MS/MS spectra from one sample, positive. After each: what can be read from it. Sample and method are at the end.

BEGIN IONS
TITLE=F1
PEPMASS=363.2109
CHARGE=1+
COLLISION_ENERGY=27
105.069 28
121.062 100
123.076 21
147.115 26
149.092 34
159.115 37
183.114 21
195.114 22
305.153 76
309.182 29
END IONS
Low-mass fragments fit 159.115 C12H15+, 147.115 C11H15+, 105.069 C8H9+. Observed at 5.0 min.

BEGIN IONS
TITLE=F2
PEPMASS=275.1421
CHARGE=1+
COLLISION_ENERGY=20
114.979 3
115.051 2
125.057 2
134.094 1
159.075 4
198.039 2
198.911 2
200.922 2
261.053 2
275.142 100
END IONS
Low-mass fragments fit 159.075 C6H11N2O3+. Observed at 4.9 min.

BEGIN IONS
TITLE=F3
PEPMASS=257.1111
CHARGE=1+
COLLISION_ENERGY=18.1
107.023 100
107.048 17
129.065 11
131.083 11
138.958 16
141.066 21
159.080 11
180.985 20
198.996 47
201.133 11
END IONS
Tentative composition C11H17N2O5+. The call may need more than this one scan. Observed at 5.1 min.

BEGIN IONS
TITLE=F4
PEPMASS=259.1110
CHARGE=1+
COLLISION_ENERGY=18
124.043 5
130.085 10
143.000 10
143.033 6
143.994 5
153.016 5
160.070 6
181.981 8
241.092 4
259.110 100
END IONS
No confident match or formula. Observed at 4.8 min.

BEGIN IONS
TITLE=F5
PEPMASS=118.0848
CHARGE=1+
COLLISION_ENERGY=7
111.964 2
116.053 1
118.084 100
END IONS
Composition C5H12NO2+; not identified further. This scan alone may not settle the call. Observed at 5.1 min.

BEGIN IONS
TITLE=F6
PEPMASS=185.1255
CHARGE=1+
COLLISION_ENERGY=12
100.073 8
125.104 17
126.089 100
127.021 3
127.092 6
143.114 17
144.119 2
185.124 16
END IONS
Losses from the precursor: C2H2O to 143.114, C2H4O2 to 125.104. Observed at 5.0 min.

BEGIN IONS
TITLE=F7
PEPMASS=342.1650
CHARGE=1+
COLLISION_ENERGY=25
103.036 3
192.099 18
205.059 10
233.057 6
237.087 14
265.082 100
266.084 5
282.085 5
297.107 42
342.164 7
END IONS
Tentative composition C15H29KNO5+. This ion alone may not settle the call. (p = 0.77). Observed at 5.1 min.
Peaks: 237.087 C11H18KO3+; 265.082 C12H18KO4+; 297.107 C13H22KO5+; 342.164 C15H29KNO5+ (precursor)

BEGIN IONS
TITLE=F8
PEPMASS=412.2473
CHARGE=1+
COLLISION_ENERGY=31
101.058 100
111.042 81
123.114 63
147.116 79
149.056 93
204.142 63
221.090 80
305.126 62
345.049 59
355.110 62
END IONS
Low-mass fragments fit 147.116 C11H15+. Observed at 5.0 min.

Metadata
Species: Homo sapiens
Acquired on: Agilent 6550 QTOF
Sample: method: RPLC positive mode; material: follicular fluid; clinical group: unexplained infertility; sample source: Follicular fluid; fertility status: UI
Data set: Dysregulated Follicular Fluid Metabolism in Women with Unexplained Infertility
